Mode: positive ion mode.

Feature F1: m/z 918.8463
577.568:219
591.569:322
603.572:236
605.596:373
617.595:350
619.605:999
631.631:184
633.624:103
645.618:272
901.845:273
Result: Ion formula probably C58H112NO6+. Elutes at 28.6 min.

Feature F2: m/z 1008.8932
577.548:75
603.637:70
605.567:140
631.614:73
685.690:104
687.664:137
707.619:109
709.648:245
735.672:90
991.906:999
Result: Ion formula probably C65H118NO6+. Some main peaks are unassigned, so the spectrum may be mixed. Elutes at 28.6 min.

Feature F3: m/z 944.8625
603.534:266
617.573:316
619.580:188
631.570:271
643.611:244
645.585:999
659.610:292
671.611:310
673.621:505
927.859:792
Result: Composition C60H114NO6+; not identified further. Likely class: Glycerolipids. Estimated probability 0.98. Elutes at 28.6 min.
Fragment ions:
927.859 C60H113NO5+•
617.573 C37H77O6+
603.534 C39H71O4+

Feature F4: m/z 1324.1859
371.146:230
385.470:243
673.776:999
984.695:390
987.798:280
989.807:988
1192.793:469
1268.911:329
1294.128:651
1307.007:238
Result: Composition C90H156NaO4+; not identified further. This ion alone may not settle the call. Elutes at 28.7 min.

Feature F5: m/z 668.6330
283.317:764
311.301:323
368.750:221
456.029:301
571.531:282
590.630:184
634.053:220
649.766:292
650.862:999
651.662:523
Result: Composition C45H82NO2+; not identified further. A better scan would help confirm this. Elutes at 28.7 min.

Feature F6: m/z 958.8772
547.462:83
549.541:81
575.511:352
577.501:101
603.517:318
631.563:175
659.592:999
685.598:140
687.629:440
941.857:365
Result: Composition C61H116NO6+; not identified further. Likely class: Glycerolipids. Estimated probability 1.00. Elutes at 28.7 min.
Fragment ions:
941.857 C61H113O6+
687.629 C45H83O4+
685.598 C44H79NO4+•
631.563 C41H75O4+

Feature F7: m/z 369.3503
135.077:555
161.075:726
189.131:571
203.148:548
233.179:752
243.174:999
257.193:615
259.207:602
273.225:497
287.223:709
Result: Composition C27H45+; not identified further. A better scan would help confirm this. Some main peaks are unassigned, so the spectrum may be mixed. Elutes at 28.8 min.

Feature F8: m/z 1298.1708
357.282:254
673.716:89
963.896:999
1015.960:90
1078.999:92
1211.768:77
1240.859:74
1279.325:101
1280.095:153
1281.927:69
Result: Composition C90H153O4+; not identified further. This ion alone may not settle the call. Elutes at 28.8 min.

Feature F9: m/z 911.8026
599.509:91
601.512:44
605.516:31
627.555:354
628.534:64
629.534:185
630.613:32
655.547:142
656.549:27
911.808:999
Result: Ion formula probably C57H108NaO6+. This ion alone may not settle the call. Elutes at 28.9 min.

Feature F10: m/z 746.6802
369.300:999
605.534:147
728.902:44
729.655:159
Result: Ion formula probably C51H88NO2+. A better scan would help confirm this. Elutes at 29.0 min.

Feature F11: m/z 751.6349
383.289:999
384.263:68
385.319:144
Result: Ion formula probably C51H84NaO2+. This ion alone may not settle the call. Elutes at 29.0 min.

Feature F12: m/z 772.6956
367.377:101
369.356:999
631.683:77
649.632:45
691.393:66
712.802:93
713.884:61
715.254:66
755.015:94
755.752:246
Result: Ion formula probably C53H90NO2+. Some main peaks are unassigned, so the spectrum may be mixed. Elutes at 29.1 min.

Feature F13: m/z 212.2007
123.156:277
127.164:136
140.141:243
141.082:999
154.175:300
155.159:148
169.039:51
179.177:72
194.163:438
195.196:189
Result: Ion formula probably C13H26NO+. A better scan would help confirm this. Some main peaks are unassigned, so the spectrum may be mixed. Elutes at 29.2 min.

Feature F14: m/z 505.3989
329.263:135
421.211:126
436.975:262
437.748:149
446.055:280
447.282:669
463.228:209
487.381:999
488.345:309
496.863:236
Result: Ion formula probably C30H53N2O4+. A better scan would help confirm this. Some main peaks are unassigned, so the spectrum may be mixed. Elutes at 29.2 min.

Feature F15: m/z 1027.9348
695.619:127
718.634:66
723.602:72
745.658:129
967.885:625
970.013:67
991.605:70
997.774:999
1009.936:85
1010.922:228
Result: Ion formula probably C65H123N2O6+. This ion alone may not settle the call. Elutes at 29.2 min.

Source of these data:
Organism: Homo sapiens
Mass spectrometer: LTQ Orbitrap Velos
Sample metadata: material: cultured cells (lipid extract); strain: Huh7 cell line; method: positive ion mode lipidomics, LC-MS/MS; treatment: Zika virus infection; time: 48 h post infection
Data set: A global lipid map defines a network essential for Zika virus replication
Tags: lipidomics, Zika virus
